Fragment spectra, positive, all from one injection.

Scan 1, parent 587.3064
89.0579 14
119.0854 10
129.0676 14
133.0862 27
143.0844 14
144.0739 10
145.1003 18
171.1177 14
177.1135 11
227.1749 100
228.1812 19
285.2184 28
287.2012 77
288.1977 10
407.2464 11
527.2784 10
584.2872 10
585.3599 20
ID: Tentative composition C29H47O12+. A better scan would help confirm this. Retention 350 s.
Annotated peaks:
  527.2784 = C27H43O10+ (C2H4O2 lost)
  287.2012 = C19H27O2+
  285.2184 = C20H29O+
  227.1749 = C17H23+
  145.1003 = C11H13+
  143.0844 = C11H11+
  133.0862 = C6H13O3+
  129.0676 = C10H9+
  119.0854 = C9H11+
  89.0579 = C4H9O2+

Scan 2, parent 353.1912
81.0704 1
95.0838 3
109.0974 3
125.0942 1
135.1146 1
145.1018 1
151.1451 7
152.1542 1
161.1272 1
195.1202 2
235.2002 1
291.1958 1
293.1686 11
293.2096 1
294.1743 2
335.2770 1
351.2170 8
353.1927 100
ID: Tentative composition C17H30NaO6+. A better scan would help confirm this. Retention 350 s.
Annotated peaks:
  353.1927 = C17H30NaO6+ (precursor)
  293.1686 = C15H26NaO4+ (C2H4O2 lost)
  235.2002 = C14H28NaO+ (C3H2O5 lost)
  195.1202 = C8H19O5+ (C9H11NaO lost)
  145.1018 = C11H13+
  81.0704 = C6H9+

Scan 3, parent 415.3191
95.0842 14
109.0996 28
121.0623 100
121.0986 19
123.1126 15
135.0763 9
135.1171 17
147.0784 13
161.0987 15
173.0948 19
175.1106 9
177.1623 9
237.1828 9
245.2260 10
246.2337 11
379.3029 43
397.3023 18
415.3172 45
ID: Tentative composition C27H43O3+. Class: Steroids and steroid derivatives. Retention 351 s.
Annotated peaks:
  415.3172 = C27H43O3+ (precursor)
  397.3023 = C27H41O2+ (H2O lost)
  245.2260 = C18H29+ (C9H14O3 lost)
  237.1828 = C15H25O2+ (C12H18O lost)
  177.1623 = C13H21+
  175.1106 = C12H15O+
  173.0948 = C12H13O+
  147.0784 = C10H11O+
  135.1171 = C10H15+
  121.0986 = C9H13+
  121.0623 = C8H9O+
  109.0996 = C8H13+
  95.0842 = C7H11+

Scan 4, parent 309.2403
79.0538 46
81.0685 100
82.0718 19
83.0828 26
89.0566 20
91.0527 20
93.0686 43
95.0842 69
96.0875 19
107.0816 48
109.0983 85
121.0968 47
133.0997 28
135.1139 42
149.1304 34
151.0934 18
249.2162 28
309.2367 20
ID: Ion formula C19H33O3+; adduct and structure open. A better scan would help confirm this. Retention 352 s.
Annotated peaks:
  309.2367 = C19H33O3+ (precursor)
  149.1304 = C11H17+ (C8H16O3 lost)
  135.1139 = C10H15+ (C9H18O3 lost)
  133.0997 = C10H13+ (C9H20O3 lost)
  95.0842 = C7H11+
  93.0686 = C7H9+
  91.0527 = C7H7+
  81.0685 = C6H9+
  79.0538 = C6H7+

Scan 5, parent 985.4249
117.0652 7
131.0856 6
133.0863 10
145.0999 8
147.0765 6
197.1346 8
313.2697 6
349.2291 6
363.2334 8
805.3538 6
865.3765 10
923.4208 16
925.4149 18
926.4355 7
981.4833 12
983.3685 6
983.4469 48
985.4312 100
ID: Mass differences fit C6H12O6 to 805.3538. Formula: undetermined. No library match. Retention 352 s.

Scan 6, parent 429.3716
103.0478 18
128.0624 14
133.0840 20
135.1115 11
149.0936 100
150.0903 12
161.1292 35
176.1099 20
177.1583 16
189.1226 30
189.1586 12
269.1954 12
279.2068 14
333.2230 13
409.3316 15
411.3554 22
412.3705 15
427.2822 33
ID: Tentative composition C29H49O2+. Much of the strong signal is not assigned to this ion. Retention 352 s.

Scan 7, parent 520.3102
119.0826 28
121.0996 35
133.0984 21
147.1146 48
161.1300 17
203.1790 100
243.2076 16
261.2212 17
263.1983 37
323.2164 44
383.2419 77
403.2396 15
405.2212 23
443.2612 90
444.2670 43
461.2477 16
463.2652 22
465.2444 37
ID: Tentative composition C25H46NO10+. A better scan would help confirm this. Retention 353 s.
Annotated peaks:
  443.2612 = C23H39O8+ (C2H7NO2 lost)
  405.2212 = C23H33O6+ (C2H13NO4 lost)
  383.2419 = C21H35O6+ (C4H11NO4 lost)
  323.2164 = C19H31O4+ (C6H15NO6 lost)
  263.1983 = C17H27O2+
  261.2212 = C18H29O+
  243.2076 = C18H27+
  203.1790 = C15H23+
  161.1300 = C12H17+
  147.1146 = C11H15+
  133.0984 = C10H13+
  121.0996 = C9H13+

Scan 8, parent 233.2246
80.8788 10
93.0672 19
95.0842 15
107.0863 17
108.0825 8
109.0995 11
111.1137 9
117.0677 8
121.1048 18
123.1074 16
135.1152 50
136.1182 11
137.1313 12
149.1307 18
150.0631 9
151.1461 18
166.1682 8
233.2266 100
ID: Tentative composition C17H29+. Retention 355 s.
Annotated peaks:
  233.2266 = C17H29+ (precursor)
  151.1461 = C11H19+ (C6H10 lost)
  149.1307 = C11H17+ (C6H12 lost)
  137.1313 = C10H17+ (C7H12 lost)
  135.1152 = C10H15+ (C7H14 lost)
  109.0995 = C8H13+ (C9H16 lost)
  107.0863 = C8H11+ (C9H18 lost)
  95.0842 = C7H11+ (C10H18 lost)
  93.0672 = C7H9+ (C10H20 lost)

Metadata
Source: Homo sapiens
Mass spectrometer: maXis
Study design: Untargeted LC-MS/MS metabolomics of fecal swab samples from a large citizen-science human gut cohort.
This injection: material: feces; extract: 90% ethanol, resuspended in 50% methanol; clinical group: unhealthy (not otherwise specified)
Dataset: AmericanGut3K dataset
Tags: Fecal
